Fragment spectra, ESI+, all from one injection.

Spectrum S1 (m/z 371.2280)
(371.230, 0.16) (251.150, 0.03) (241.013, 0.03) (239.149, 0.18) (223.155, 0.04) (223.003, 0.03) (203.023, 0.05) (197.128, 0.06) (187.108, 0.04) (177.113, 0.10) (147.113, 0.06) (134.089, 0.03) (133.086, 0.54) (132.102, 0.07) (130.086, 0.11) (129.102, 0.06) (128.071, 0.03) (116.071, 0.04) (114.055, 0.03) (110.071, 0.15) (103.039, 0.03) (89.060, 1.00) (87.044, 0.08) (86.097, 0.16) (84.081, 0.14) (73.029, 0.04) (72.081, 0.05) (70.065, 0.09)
By mass alone: 147.113 C6H15N2O2+, 132.102 C6H14NO2+, 130.086 C6H12NO2+, 129.102 C6H13N2O+, 110.071 C5H8N3+, 89.060 C4H9O2+, 87.044 C4H7O2+, 86.097 C5H12N+, 84.081 C5H10N+, 72.081 C4H10N+, 70.065 C4H8N+. Possible markers: 89.060 (polyethylene glycol unit), 86.097 (leucine or isoleucine immonium). Tentative formulas, best first: C17H31N4O5+ 0.29. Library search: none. Observed at 40 s.

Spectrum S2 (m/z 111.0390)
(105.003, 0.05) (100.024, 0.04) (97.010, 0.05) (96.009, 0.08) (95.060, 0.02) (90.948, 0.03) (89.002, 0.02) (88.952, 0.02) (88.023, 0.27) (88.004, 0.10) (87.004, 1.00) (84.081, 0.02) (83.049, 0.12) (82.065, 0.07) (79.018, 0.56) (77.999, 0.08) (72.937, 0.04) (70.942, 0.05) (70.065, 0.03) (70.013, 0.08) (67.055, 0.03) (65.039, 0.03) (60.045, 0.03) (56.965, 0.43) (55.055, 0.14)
No confident formula. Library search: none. Observed at 41 s.

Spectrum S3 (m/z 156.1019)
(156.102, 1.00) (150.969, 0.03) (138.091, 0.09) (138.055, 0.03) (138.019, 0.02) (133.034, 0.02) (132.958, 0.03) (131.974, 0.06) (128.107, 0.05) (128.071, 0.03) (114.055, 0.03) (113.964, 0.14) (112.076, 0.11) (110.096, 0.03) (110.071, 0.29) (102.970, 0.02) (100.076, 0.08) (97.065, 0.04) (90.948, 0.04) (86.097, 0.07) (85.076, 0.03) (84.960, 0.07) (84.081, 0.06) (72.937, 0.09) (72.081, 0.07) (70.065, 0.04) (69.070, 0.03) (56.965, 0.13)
Ion formula C8H14NO2+; adduct and structure open. Observed at 39 s.

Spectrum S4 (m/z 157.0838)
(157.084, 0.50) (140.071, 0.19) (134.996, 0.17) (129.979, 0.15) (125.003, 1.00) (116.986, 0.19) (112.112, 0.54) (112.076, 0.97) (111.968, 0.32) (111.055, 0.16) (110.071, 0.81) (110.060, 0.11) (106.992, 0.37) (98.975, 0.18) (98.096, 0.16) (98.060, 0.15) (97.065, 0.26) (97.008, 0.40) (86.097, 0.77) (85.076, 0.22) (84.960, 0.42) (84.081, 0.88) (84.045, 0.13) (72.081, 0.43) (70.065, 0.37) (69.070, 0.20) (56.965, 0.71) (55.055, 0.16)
By mass alone: 112.076 C6H10NO+, 111.055 C5H7N2O+, 110.071 C5H8N3+, 110.060 C6H8NO+, 98.060 C5H8NO+, 85.076 C4H9N2+, 84.081 C5H10N+, 84.045 C4H6NO+. Possible markers: 110.071 (histidine immonium), 84.081 (lysine or pipecolate immonium). No confident formula. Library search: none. Observed at 36 s.

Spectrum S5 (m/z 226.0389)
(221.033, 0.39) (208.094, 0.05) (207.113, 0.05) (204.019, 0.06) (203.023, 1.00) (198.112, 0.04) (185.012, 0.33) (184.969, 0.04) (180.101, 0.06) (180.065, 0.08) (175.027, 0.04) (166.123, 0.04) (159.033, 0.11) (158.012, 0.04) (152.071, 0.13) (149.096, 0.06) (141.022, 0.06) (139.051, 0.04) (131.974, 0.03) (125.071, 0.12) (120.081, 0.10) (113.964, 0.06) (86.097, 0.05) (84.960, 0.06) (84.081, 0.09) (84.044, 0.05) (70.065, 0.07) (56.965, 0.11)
Reads as metal adduct ion. Observed at 38 s.

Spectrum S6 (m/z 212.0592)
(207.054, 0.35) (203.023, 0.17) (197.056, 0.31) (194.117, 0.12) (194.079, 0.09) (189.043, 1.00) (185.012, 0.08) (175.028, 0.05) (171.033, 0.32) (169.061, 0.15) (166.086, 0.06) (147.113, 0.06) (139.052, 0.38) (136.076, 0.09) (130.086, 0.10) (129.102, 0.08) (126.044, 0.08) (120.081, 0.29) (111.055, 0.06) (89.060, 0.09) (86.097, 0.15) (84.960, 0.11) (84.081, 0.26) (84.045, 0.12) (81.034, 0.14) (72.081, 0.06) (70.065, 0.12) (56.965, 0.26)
By mass alone: 136.076 C8H10NO+, 130.086 C6H12NO2+, 120.081 C8H10N+, 111.055 C5H7N2O+, 89.060 C4H9O2+, 86.097 C5H12N+, 84.081 C5H10N+, 84.045 C4H6NO+, 81.034 C5H5O+, 72.081 C4H10N+, 70.065 C4H8N+. Possible markers: 120.081 (phenylalanine immonium), 86.097 (leucine or isoleucine immonium), 84.081 (lysine or pipecolate immonium). No confident formula. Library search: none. Observed at 42 s.

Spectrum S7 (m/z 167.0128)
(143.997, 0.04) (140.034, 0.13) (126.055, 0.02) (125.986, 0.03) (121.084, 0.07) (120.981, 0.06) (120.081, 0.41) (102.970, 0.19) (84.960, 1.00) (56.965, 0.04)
Probably not a sample metabolite as such: calcium adduct ion, CaC5H7N2O2+. Observed at 37 s.

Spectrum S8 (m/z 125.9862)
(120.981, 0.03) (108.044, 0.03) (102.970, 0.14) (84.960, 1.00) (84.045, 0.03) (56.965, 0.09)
Probably not a sample metabolite as such: calcium adduct ion, CaC3H4NO2+. Observed at 37 s.

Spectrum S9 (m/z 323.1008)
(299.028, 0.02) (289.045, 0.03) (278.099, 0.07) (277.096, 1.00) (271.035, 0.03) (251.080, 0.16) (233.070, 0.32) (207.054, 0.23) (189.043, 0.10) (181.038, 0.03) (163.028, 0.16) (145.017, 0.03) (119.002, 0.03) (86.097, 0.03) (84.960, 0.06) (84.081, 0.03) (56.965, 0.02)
Reads as metal adduct ion. Observed at 36 s.

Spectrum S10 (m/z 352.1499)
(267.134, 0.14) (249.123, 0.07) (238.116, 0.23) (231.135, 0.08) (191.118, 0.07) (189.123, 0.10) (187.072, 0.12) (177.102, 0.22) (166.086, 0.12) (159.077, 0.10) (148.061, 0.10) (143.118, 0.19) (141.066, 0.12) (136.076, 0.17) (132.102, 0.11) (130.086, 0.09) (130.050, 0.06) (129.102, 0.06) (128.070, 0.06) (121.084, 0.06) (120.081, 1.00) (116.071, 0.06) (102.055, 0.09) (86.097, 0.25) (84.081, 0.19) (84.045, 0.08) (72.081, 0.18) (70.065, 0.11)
C16H22N3O6+; most likely C16H21N3O6 as [M+H]+. No structure assigned. This scan alone may not settle the call. Observed at 36 s.
Candidates for C16H21N3O6 [M+H]+, with the chance of each: Phe-Asp-Ala, CC(NC(=O)C(CC(=O)O)NC(=O)C(N)Cc1ccccc1)C(=O)O, p=45%; none of these, p=55%
Assigned peaks: m/z 70.065 C4H8N+; m/z 72.081 C4H10N+; m/z 84.045 C4H6NO+; m/z 84.081 C5H10N+; m/z 86.097 C5H12N+; m/z 102.055 C4H8NO2+; m/z 116.071 C5H10NO2+; m/z 120.081 C8H10N+; m/z 128.070 C6H10NO2+; m/z 129.102 C6H13N2O+; m/z 130.050 C5H8NO3+; m/z 130.086 C6H12NO2+; m/z 132.102 C6H14NO2+; m/z 136.076 C8H10NO+; m/z 141.066 C6H9N2O2+; m/z 143.118 C7H15N2O+; m/z 148.061 C5H10NO4+; m/z 159.077 C6H11N2O3+; m/z 166.086 C9H12NO2+; m/z 177.102 C10H13N2O+; m/z 187.072 C7H11N2O4+; m/z 189.123 C8H17N2O3+; m/z 191.118 C11H15N2O+; m/z 231.135 C10H19N2O4+; m/z 249.123 C13H17N2O3+; m/z 267.134 C13H19N2O4+

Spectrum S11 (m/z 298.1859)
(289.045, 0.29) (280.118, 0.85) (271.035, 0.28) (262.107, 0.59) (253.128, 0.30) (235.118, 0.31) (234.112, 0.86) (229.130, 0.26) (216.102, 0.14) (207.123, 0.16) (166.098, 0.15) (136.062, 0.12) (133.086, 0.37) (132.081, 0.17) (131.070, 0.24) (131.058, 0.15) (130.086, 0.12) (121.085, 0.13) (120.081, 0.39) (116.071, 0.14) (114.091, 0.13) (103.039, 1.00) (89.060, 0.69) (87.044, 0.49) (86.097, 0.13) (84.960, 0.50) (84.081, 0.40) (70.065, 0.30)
Ion formula C12H28NO7+; adduct and structure open. This scan alone may not settle the call. Observed at 38 s.
Assigned peaks: m/z 87.044 C4H7O2+; m/z 89.060 C4H9O2+; m/z 103.039 C4H7O3+; m/z 131.070 C6H11O3+; m/z 166.098 C10H14O2+•; m/z 207.123 C9H19O5+; m/z 253.128 C10H21O7+

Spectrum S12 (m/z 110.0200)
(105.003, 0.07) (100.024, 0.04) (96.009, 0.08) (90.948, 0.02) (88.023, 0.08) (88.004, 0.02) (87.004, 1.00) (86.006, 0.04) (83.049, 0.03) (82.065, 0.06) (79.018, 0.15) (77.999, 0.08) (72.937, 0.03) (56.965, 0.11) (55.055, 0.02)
Probably not a sample metabolite as such: magnesium adduct ion, MgC2H4N3O+. This scan alone may not settle the call. Observed at 38 s.

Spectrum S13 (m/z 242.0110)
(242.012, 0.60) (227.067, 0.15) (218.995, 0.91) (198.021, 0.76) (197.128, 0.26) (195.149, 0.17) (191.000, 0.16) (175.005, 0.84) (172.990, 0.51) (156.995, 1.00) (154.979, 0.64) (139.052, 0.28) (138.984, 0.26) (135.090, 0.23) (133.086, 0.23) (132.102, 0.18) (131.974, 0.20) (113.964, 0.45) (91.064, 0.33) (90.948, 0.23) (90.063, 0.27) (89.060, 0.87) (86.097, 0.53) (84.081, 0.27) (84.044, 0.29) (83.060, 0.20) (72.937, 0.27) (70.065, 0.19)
Probably not a sample metabolite as such: iron adduct ion, FeC8H12NO4+. Observed at 42 s.

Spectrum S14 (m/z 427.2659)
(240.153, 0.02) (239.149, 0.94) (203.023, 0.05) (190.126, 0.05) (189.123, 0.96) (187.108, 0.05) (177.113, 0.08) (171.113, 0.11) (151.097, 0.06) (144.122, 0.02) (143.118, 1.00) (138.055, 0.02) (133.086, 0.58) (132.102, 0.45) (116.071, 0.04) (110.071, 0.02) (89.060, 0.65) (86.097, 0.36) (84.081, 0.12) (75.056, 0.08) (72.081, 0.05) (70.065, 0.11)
By mass alone: 171.113 C8H15N2O2+, 143.118 C7H15N2O+, 132.102 C6H14NO2+, 89.060 C4H9O2+, 86.097 C5H12N+, 84.081 C5H10N+, 75.056 C2H7N2O+, 72.081 C4H10N+, 70.065 C4H8N+. Possible markers: 89.060 (polyethylene glycol unit), 86.097 (leucine or isoleucine immonium). No confident formula. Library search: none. Observed at 39 s.

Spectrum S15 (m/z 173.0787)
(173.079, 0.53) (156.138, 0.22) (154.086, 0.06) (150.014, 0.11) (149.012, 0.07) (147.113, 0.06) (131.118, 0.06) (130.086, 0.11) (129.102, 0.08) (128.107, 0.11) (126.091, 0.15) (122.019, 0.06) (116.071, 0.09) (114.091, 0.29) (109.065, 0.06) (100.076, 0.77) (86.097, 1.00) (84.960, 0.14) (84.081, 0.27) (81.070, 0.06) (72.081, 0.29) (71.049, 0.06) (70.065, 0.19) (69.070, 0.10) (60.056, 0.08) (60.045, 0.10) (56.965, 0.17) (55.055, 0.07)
By mass alone: 116.071 C5H10NO2+, 100.076 C5H10NO+, 70.065 C4H8N+. Possible markers: 70.065 (proline immonium). No confident formula. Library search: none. Observed at 37 s.

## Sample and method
Organism or sample type: Homo sapiens
MS platform: Q Exactive
Study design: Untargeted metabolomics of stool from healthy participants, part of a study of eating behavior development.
Clinical group: healthy
Material: stool
Extract: ethanol-water (9:1)
Method: C18 RP-UHPLC, Q Exactive, positive mode
Dataset: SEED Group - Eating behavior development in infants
